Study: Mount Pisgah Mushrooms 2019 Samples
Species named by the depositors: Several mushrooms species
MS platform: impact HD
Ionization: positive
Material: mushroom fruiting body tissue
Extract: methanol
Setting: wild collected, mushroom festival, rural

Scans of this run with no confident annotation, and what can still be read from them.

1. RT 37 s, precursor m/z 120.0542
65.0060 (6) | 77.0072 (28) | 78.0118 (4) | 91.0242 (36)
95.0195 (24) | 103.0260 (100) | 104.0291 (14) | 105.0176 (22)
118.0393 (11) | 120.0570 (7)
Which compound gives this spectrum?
By mass alone: 118.0393 C6H4N3+.

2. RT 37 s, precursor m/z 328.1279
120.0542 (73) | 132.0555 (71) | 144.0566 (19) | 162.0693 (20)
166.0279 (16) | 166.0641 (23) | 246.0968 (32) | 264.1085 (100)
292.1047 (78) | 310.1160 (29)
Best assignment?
Precursor loses H2O to 310.1160. By mass alone: 132.0555 C7H6N3+.

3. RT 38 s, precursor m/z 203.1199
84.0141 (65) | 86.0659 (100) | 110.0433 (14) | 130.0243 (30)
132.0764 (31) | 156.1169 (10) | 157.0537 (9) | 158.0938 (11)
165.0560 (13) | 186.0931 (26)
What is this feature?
Precursor loses NH3 to 186.0931.

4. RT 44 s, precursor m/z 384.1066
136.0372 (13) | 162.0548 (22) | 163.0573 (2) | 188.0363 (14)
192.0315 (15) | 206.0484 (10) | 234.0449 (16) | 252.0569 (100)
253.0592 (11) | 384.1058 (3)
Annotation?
Ranked ion formulas (unconfirmed): C16H22N3O4S2+ (100% of fragment height).

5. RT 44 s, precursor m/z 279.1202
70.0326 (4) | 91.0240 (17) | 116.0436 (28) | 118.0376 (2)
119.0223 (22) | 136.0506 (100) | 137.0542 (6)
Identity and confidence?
Unknown.

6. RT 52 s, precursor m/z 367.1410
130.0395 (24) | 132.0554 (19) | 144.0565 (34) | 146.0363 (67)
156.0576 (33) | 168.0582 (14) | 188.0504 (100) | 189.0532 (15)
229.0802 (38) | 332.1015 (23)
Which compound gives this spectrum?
By mass alone: 132.0554 C7H6N3+, 130.0395 C7H4N3+.

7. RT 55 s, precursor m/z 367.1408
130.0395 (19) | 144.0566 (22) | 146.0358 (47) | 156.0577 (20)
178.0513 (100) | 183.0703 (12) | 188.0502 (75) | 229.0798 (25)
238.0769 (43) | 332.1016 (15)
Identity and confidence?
Precursor loses H2O + NH3 to 332.1016. By mass alone: 130.0395 C7H4N3+.

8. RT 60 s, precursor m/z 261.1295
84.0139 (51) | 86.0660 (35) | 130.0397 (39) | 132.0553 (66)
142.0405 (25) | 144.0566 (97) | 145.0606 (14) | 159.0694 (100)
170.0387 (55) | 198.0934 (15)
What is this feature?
No annotation.

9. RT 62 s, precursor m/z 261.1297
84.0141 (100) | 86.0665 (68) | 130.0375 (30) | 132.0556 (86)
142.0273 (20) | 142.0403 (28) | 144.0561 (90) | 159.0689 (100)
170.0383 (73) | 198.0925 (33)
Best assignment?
Not annotated.

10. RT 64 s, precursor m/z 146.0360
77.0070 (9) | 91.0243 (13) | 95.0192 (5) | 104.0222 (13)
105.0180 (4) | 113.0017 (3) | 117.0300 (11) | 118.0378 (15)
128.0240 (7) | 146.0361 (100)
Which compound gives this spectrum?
Precursor loses H2O to 128.0240.

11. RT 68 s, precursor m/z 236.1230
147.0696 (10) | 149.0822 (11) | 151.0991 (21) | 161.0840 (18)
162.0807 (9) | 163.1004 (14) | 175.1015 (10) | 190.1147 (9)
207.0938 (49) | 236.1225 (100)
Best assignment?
Not annotated.

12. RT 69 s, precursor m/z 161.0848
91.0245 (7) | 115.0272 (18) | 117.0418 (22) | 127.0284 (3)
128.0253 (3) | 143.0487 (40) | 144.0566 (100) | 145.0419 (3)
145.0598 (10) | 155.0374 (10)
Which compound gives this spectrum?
Probably not a sample metabolite as such: calcium adduct ion, CaC6H17O2+.

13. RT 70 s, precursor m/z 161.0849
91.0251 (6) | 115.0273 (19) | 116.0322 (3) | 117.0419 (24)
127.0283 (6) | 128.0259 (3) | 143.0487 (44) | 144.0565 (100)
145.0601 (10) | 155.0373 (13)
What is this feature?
Probably not a sample metabolite as such: calcium adduct ion, CaC6H17O2+.

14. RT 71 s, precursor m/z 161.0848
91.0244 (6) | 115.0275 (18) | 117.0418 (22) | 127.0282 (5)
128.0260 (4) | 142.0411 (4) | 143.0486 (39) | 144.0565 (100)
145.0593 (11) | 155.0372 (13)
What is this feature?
Probably not a sample metabolite as such: calcium adduct ion, CaC6H17O2+.

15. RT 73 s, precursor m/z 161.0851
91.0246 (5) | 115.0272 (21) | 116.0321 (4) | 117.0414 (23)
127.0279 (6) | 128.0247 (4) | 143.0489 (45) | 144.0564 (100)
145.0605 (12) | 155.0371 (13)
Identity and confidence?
Probably not a sample metabolite as such: calcium adduct ion, CaC6H17O2+.
